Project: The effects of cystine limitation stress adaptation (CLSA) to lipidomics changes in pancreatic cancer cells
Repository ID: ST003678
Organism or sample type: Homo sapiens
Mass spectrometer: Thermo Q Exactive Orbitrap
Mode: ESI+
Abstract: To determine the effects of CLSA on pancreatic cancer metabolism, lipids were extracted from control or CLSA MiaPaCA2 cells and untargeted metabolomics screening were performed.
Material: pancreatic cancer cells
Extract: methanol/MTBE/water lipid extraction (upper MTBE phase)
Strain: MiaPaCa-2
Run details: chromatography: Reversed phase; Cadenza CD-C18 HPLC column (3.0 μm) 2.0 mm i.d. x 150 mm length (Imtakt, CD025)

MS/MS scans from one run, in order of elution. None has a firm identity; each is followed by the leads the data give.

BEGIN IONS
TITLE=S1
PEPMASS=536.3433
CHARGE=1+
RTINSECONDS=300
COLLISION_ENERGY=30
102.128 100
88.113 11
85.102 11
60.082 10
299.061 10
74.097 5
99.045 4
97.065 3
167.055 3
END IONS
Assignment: Low-mass fragments fit 102.128 C6H16N+, 88.113 C5H14N+, 85.102 C6H13+, 74.097 C4H12N+, 60.082 C3H10N+. Tentative formulas, best first: C26H50NO10+ (score 0.86, explains 86%). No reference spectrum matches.

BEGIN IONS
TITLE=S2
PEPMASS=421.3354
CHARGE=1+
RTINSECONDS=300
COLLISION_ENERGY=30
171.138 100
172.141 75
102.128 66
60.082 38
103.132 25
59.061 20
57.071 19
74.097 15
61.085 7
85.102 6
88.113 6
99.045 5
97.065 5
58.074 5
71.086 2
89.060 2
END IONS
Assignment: Low-mass fragments fit 102.128 C6H16N+, 99.045 C5H7O2+, 88.113 C5H14N+, 85.102 C6H13+, 74.097 C4H12N+, 59.061 C2H7N2+. Formula: undetermined. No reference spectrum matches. The spectrum may be mixed.

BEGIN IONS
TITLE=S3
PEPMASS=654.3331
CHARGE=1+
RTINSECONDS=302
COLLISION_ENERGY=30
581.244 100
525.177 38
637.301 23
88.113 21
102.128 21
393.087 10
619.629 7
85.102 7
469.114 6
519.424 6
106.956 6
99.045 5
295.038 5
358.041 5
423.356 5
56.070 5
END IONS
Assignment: Ion formula probably C33H54NO8P2+. Confidence 0.58.
Peaks: 581.244: C29H43O8P2+ (loss of C4H11N); 393.087: C15H23O8P2+; 99.045: C5H7O2+; 85.102: C6H13+

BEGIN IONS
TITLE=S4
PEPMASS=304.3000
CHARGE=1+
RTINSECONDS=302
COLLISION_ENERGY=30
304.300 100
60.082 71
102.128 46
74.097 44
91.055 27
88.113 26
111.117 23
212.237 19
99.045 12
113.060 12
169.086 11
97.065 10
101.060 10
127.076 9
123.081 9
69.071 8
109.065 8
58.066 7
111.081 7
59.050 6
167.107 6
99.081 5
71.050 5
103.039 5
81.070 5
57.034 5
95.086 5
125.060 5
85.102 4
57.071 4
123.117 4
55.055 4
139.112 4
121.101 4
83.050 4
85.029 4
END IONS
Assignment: [M]+ of C21H38N; probably Benzododecinium, CCCCCCCCCCCC[N+](C)(C)Cc1ccccc1 or a near isomer. Confidence 0.82.
Peaks: 304.300: C21H38N+ (precursor); 212.237: C14H30N+ (loss of C7H8); 123.117: C9H15+; 121.101: C9H13+; 111.117: C8H15+; 102.128: C6H16N+; 95.086: C7H11+; 91.055: C7H7+; 88.113: C5H14N+; 85.102: C6H13+; 81.070: C6H9+; 74.097: C4H12N+; 69.071: C5H9+; 60.082: C3H10N+; 58.066: C3H8N+; 57.071: C4H9+; 55.055: C4H7+
Chance of each structure for C21H38N [M]+: Benzododecinium, CCCCCCCCCCCC[N+](C)(C)Cc1ccccc1 0.35; not listed 0.65

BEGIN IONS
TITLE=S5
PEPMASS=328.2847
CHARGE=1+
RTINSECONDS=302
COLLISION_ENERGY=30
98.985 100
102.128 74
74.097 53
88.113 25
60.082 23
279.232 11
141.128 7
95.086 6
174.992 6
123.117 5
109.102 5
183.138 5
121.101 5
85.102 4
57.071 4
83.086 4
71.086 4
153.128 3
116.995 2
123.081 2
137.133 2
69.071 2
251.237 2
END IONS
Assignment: The ion is C19H38NO3+. Confidence 1.00. The spectrum may be mixed.
Peaks: 279.232: C18H31O2+ (loss of CH7NO); 183.138: C11H19O2+; 141.128: C9H17O+; 123.117: C9H15+; 121.101: C9H13+; 109.102: C8H13+; 95.086: C7H11+; 85.102: C6H13+; 83.086: C6H11+; 71.086: C5H11+; 57.071: C4H9+

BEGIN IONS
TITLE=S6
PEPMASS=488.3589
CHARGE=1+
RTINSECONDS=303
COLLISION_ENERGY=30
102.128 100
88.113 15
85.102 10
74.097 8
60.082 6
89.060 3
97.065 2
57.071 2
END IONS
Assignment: Ion formula probably C26H50NO7+. The call may need more than this one scan. Confidence 0.79. The spectrum may be mixed.
Peaks: 85.102: C6H13+

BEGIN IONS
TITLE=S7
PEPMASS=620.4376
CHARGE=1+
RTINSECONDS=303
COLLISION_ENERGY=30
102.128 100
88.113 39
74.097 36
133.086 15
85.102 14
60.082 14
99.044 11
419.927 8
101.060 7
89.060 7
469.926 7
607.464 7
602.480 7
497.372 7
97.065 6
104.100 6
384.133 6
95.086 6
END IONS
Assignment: Ion formula probably C32H62NO10+. The call may need more than this one scan. Confidence 0.76.
Peaks: 133.086: C6H13O3+; 101.060: C5H9O2+; 99.044: C5H7O2+; 97.065: C6H9O+; 95.086: C7H11+; 89.060: C4H9O2+; 85.102: C6H13+

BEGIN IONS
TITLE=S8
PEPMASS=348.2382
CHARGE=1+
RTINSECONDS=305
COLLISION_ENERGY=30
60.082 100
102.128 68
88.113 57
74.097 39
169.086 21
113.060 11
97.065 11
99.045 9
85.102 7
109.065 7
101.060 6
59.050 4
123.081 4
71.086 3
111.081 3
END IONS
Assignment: Ion formula probably C17H34NO6+. Confidence 0.85.
Peaks: 169.086: C9H13O3+; 113.060: C6H9O2+; 109.065: C7H9O+; 101.060: C5H9O2+; 99.045: C5H7O2+; 97.065: C6H9O+; 85.102: C6H13+
